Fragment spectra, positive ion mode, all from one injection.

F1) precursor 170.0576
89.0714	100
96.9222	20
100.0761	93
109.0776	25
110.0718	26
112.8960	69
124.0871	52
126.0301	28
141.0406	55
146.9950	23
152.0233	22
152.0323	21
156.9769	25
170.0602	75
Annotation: Best ion formula, uncertain: C9H9NNaO+. Another ion of the same compound would help confirm this. It comes off at 0.4 min.

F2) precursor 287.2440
100.0760	90 = C5H10NO+
101.0793	6
114.0916	13 = C6H12NO+
158.1174	32 = C8H16NO2+
171.1490	100 = C9H19N2O+
172.1526	11
269.2327	6 = C14H29N4O+ (loss of H2O)
287.2437	28 = C14H31N4O2+ precursor
Annotation: Likely N1,N12-Diacetylspermine, CC(=O)NCCCNCCCCNCCCNC(C)=O (C14H30N4O2, [M+H]+). Likely class: Carboximidic acids and derivatives. Estimated probability 0.72. It comes off at 0.4 min.
Chance of each structure for C14H30N4O2 [M+H]+: N1,N12-Diacetylspermine, CC(=O)NCCCNCCCCNCCCNC(C)=O 0.72; something else 0.28

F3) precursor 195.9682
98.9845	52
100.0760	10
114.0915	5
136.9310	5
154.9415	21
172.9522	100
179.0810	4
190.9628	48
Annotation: Likely inorganic or metal-containing ion. Estimated probability 0.80. It comes off at 0.4 min.

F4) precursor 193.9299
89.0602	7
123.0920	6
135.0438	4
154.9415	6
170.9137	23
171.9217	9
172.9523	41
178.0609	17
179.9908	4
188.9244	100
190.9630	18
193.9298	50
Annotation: Reads as iron adduct ion (FeC3H5NO3Cl+). Estimated probability 0.96. It comes off at 0.4 min.

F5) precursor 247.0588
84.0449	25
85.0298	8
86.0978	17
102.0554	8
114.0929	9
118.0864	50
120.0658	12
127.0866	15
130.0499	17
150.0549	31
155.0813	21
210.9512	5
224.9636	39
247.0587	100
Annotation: Best ion formula, uncertain: C9H12KN4O2+. Another ion of the same compound would help confirm this. It comes off at 0.4 min.

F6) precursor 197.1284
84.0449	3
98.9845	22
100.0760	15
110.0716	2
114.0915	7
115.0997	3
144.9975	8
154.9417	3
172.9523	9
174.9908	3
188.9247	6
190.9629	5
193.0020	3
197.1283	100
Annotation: Best ion formula, uncertain: C10H17N2O2+. It comes off at 0.4 min.

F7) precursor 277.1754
84.0449	32 = C4H6NO+
84.0813	7 = C5H10N+
100.0760	42 = C5H10NO+
102.0553	7 = C4H8NO2+
104.0532	46
112.0759	13 = C6H10NO+
130.0499	20 = C5H8NO3+
130.0862	40 = C6H12NO2+
133.0317	41
150.0582	62
174.1124	61 = C8H16NO3+
175.1183	7
216.0688	6
277.1754	100 = C12H25N2O5+ precursor
Annotation: Ion C12H25N2O5+, likely [M+H]+ of C12H24N2O5; structure open. Likely class: Oxazinanes. A better scan would help confirm this. Estimated probability 0.84. It comes off at 0.4 min.
Chance of each structure for C12H24N2O5 [M+H]+: [O-][N+]1(CCOCC[N+]2([O-])CCOCC2)CCOCC1 (in silico) 0.13; 4-[2-(2-morpholin-4-yloxyethoxy)ethoxy]morpholine, C(CON1CCOCC1)OCCON1CCOCC1 0.03; something else 0.84

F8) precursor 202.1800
84.0813	2 = C5H10N+
85.0289	27 = C4H5O2+
86.0978	2
102.0917	38 = C5H12NO+
103.0951	3
112.1123	2 = C7H14N+ (loss of C4H10O2)
125.9613	2
129.1386	3
145.0495	4
178.9723	2
179.9907	5
185.0707	4
198.0018	3
202.1800	100 = C11H24NO2+ precursor
Annotation: Composition C11H24NO2+; not identified further. A better scan would help confirm this. Estimated probability 0.98. It comes off at 0.4 min.
Chance of each structure for C11H23NO2 [M+H]+: 4-Hydroxy-1-(2-hydroxyethyl)-2,2,6,6-tetramethylpiperidine, CC1(C)CC(O)CC(C)(C)N1CCO 0.10; something else 0.90

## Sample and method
Organism: Homo sapiens
MS platform: Q Exactive
Preparation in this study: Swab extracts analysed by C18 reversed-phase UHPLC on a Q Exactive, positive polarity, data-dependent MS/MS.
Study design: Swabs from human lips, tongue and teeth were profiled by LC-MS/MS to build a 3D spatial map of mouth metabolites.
Method: C18 RP-UHPLC, Q Exactive, positive mode
Material: mouth swab
Study: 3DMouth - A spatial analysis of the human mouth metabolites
